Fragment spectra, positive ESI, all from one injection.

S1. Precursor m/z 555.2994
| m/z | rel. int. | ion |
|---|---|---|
| 311.082 | 1 |  |
| 367.145 | 6 | C22H24O3P+ |
| 387.114 | 25 | C24H20O3P+ |
| 443.176 | 85 | C28H28O3P+ |
| 499.239 | 100 | C32H36O3P+ (C4H8 lost) |
Identity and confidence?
Ion C36H44O3P+, likely [M+H]+ of C36H43O3P; structure open. Estimated probability 0.86. RT = 48.7 min

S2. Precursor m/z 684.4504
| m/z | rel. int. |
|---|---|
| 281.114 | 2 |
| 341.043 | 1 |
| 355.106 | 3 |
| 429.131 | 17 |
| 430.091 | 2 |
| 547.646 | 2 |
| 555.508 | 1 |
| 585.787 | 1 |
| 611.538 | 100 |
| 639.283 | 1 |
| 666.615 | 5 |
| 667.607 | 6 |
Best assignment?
Reads as siloxane background ion. A better scan would help confirm this. Estimated probability 0.93. RT = 48.8 min

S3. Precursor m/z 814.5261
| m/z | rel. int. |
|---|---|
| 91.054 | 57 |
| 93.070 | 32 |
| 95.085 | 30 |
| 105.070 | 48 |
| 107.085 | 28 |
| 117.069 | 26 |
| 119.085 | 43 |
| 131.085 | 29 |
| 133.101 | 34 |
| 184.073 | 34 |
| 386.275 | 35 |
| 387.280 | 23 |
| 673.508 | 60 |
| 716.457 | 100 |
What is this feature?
Tentative composition C47H75NO8P+. What was isolated is the M+2 isotope of that ion. Estimated probability 0.79. RT = 48.8 min

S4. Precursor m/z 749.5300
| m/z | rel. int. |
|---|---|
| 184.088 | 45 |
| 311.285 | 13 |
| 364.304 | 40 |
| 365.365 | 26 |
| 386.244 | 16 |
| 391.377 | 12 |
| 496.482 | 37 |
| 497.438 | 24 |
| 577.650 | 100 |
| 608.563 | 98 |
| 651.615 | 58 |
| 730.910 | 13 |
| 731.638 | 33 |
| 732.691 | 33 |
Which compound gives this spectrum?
Tentative composition C40H78O10P+. A better scan would help confirm this. RT = 48.8 min

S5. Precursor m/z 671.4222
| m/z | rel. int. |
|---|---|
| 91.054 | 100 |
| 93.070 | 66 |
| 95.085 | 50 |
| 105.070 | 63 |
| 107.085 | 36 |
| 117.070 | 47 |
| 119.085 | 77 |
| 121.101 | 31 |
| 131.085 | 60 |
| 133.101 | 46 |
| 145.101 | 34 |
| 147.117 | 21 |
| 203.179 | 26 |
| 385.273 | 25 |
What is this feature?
Fragments with one fitting formula: 147.117 C11H15+, 145.101 C11H13+, 133.101 C10H13+, 131.085 C10H11+, 121.101 C9H13+, 119.085 C9H11+, 117.070 C9H9+, 107.085 C8H11+, 105.070 C8H9+, 95.085 C7H11+, 93.070 C7H9+, 91.054 C7H7+. Commonly read as 91.054 (benzyl or tropylium), though other structures fit. RT = 48.9 min

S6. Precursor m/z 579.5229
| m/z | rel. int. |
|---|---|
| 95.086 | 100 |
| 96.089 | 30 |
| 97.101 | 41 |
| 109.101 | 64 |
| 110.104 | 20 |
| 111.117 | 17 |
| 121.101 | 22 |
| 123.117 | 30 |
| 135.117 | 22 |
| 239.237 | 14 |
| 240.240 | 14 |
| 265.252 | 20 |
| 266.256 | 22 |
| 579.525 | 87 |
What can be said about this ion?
Tentative formulas, best first: C39H67N2O+ 0.11. Fragments with one fitting formula: 135.117 C10H15+, 123.117 C9H15+, 121.101 C9H13+, 111.117 C8H15+, 109.101 C8H13+, 97.101 C7H13+, 95.086 C7H11+. RT = 48.9 min

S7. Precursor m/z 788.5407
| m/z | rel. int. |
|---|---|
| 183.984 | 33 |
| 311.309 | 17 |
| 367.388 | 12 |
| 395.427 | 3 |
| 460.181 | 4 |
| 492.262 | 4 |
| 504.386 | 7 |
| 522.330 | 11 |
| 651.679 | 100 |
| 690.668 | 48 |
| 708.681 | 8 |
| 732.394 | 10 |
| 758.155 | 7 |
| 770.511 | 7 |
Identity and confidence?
Tentative composition C42H79NO10P+. Some main peaks are unassigned, so the spectrum may be mixed. RT = 49.0 min

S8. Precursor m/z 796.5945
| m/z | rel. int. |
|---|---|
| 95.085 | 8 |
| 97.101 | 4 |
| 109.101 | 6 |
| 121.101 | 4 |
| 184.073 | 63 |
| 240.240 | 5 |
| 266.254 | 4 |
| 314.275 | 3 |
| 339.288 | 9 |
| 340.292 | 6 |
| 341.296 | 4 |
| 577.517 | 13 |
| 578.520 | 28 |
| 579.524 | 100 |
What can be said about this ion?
Fragments with one fitting formula: 109.101 C8H13+, 95.085 C7H11+. RT = 49.0 min

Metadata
Species: Mus musculus
Mass spectrometer: LTQ Orbitrap Velos
Study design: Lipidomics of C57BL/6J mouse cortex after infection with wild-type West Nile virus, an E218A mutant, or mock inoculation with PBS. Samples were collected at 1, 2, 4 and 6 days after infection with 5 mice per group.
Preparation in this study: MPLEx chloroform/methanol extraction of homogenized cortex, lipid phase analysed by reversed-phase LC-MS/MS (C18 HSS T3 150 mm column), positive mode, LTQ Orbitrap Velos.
Time: 1 days
Treatment: West Nile virus E218A mutant
Material: brain cortex
Extract: MPLEx chloroform/methanol, lipid phase
Method: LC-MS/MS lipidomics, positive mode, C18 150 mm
Strain: C57BL/6J
Study: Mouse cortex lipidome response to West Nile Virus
Keywords: omics, lipidomics, WNV
